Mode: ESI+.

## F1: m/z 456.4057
85.0280 23 C4H5O2+
86.0304 3
109.0980 1
137.1289 2
140.9816 1
144.1027 3
148.0127 2
162.1070 2
172.0316 2
184.0706 2
188.9702 2
215.1806 2
245.0842 1
246.9303 2
262.9673 2
263.0981 1
273.0771 2
278.0163 2
281.1720 1
285.9799 2
295.0439 2
325.1432 2
361.1703 2
363.2108 2
364.1494 1
384.3047 2
392.9675 1
397.3332 3
412.2048 1
419.0266 1
433.7575 3
436.1786 2
450.8020 1
451.0842 1
454.2564 3
456.4027 100 precursor
Interpretation: Ion formula probably C27H54NO4+. This scan alone may not settle the call. RT 10.4 min.

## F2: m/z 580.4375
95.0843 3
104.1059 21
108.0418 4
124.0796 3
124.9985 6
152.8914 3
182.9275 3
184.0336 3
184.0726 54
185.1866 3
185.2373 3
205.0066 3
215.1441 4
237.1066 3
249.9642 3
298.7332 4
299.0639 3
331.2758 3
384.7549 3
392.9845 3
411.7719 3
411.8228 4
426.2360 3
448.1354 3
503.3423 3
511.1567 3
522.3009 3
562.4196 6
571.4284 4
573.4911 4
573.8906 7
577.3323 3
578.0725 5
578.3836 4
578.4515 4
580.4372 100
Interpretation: No annotation. RT 10.9 min.

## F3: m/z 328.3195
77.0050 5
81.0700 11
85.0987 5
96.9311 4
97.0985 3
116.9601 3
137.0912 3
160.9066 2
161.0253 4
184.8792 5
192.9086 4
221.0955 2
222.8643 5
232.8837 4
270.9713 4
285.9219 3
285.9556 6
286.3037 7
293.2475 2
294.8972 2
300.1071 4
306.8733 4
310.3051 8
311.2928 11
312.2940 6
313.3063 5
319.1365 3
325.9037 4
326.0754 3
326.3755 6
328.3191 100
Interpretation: Composition C20H42NO2+; not identified further. RT 10.5 min.

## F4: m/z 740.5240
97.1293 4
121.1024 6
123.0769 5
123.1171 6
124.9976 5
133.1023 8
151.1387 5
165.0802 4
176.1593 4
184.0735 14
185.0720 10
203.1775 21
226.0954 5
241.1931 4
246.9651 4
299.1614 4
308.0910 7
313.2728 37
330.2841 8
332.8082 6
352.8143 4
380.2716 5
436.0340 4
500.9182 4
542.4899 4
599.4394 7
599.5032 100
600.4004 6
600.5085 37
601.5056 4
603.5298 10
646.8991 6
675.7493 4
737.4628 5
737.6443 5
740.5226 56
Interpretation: Ion formula probably C41H75NO8P+. This scan alone may not settle the call. RT 10.6 min.

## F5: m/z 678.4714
116.1215 3
125.0014 4
156.8897 4
184.0717 96 C5H15NO4P+
185.0708 4
186.0929 3
200.9866 3
222.0601 3
281.0816 3
310.0694 3
321.9337 3
350.6981 4
351.3011 3
355.0789 2
370.8409 3
400.7032 3
439.8606 5
467.2848 3
510.2034 2
512.7376 5
513.3484 3
515.1679 4
518.6221 3
532.9700 3
546.3380 3
551.4963 3
563.5872 3
574.6064 4
586.6152 3
586.8365 5
598.8521 2
623.7364 3
634.1702 4
645.3349 3
675.0434 3
678.4677 100 precursor
Interpretation: C35H69NO9P+; most likely C35H68NO9P as [M+H]+. No structure assigned. Class: Glycerophospholipids. This scan alone may not settle the call. RT 10.5 min.

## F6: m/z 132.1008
86.0953 92 C5H12N+ (CH2O2 lost)
87.0443 3
87.0871 3
88.0062 5
90.0547 8 C3H8NO2+ (C3H6 lost)
97.0085 5
100.0122 10
105.9870 4
111.0167 10
112.0185 6
116.9920 3
122.8557 3
132.1003 100 precursor
Interpretation: Tentatively Leucine, CC(C)CC(N)C(=O)O or a related isomer (C6H13NO2, [M+H]+). Class: Carboxylic acids and derivatives. This scan alone may not settle the call. RT 10.6 min.
Candidates for C6H13NO2 [M+H]+, with the chance of each: Leucine, CC(C)CC(N)C(=O)O (55%); Isoleucine, CCC(C)C(N)C(=O)O (7%); not listed (38%)

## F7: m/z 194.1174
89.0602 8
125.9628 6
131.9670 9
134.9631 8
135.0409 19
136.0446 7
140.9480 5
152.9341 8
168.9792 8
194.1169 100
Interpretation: Composition C11H16NO2+; not identified further. This scan alone may not settle the call. RT 10.4 min.

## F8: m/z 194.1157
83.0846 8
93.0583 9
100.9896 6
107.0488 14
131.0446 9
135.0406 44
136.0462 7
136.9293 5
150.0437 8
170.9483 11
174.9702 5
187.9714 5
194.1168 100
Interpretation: No confident match or formula. RT 10.4 min.

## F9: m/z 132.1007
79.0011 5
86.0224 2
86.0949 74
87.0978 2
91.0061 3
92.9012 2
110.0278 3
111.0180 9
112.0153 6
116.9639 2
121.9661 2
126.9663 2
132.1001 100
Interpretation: Losses from the precursor: CH2O2 to 86.0949. RT 10.6 min.

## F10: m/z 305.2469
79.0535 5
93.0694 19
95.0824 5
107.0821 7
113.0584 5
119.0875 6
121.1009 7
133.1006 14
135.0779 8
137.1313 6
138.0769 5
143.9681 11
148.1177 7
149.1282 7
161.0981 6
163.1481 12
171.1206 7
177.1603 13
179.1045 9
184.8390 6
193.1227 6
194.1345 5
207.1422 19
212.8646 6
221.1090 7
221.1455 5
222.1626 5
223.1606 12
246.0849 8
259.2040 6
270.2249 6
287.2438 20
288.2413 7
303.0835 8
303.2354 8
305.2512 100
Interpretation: Losses from the precursor: C2H6O to 259.2040. RT 10.4 min.

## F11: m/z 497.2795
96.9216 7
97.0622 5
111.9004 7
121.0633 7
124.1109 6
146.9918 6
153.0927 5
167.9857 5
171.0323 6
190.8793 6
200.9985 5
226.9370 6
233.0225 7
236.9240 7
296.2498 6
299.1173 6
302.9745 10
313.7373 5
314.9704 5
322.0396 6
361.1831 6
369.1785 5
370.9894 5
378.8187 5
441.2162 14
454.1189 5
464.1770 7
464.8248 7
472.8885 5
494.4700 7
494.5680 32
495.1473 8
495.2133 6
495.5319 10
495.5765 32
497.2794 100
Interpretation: Losses from the precursor: C4H8 to 441.2162. RT 10.9 min.

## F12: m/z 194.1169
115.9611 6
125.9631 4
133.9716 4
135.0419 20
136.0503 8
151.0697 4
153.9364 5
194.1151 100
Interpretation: Ion formula probably C11H16NO2+. RT 10.5 min.

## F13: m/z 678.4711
96.0504 1
115.0755 1
124.9995 1
150.9706 2
159.0045 2
184.0721 100 C5H15NO4P+
185.0742 4
198.9718 1
212.0764 2
224.1456 2
239.2292 1
275.1446 1
289.1271 1
350.7541 2
353.2320 1
368.7774 2
424.5028 1
429.2796 1
454.7850 1
483.2441 2
492.2766 2
494.6710 2
525.7971 1
531.3861 1
581.1999 2
612.7014 1
635.7522 2
641.3270 2
662.3565 1
672.0002 1
672.9102 2
675.4229 1
676.3391 2
676.5081 1
676.8400 1
678.4689 57 precursor
Interpretation: Composition C35H69NO9P+; not identified further. Class: Glycerophospholipids. This scan alone may not settle the call. RT 10.5 min.

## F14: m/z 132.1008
85.8855 4
86.0952 68 C5H12N+ (CH2O2 lost)
92.9001 1
98.0098 3
100.0109 6
103.9489 3
109.0160 3
111.0195 6
112.0142 2
115.0221 4
116.9729 2
117.0356 3
120.0344 5
132.1006 100 precursor
Interpretation: Tentatively Leucine, CC(C)CC(N)C(=O)O or a related isomer (C6H13NO2, [M+H]+). Class: Carboxylic acids and derivatives. This scan alone may not settle the call. RT 10.6 min.
Candidates for C6H13NO2 [M+H]+, with the chance of each: Leucine, CC(C)CC(N)C(=O)O (53%); Isoleucine, CCC(C)C(N)C(=O)O (8%); not listed (39%)

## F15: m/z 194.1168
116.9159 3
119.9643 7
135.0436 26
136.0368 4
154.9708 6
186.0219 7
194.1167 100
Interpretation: Composition C11H16NO2+; not identified further. RT 10.4 min.

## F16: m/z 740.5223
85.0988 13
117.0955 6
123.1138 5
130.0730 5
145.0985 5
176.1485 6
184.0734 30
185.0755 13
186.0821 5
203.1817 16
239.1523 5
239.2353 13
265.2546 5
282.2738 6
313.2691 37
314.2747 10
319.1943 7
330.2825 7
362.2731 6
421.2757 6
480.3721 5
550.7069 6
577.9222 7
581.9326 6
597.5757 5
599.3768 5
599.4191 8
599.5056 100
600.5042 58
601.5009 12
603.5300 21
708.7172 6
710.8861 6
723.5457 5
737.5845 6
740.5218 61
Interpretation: Composition C41H75NO8P+; not identified further. This scan alone may not settle the call. RT 10.5 min.

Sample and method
Species: Mus musculus
Acquired on: maXis
Health: autism spectrum disorder model
Title: CalTech murine model autism study 1st set
Tags: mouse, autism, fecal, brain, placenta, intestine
